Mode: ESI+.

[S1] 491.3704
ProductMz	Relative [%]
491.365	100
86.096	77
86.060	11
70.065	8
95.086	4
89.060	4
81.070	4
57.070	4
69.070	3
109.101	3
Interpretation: Low-mass fragments fit 95.086 C7H11+, 89.060 C4H9O2+, 86.096 C5H12N+, 86.060 C4H8NO+, 81.070 C6H9+, 70.065 C4H8N+. Formula candidates: C25H51N2O7+, score 0.11. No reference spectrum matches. Retention time: 9.6 min.

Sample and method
Source given for the study: community of bacterial strains
Acquired on: Q Exactive Plus
Sample metadata: method: Q Exactive Plus, C18, positive mode; extract: ethyl acetate; material: bacterial culture ethyl acetate extract; medium: marine broth; setting: sponge outer cup
Study: 18 Bacterial Strains Cliona Patera 03092020
MassIVE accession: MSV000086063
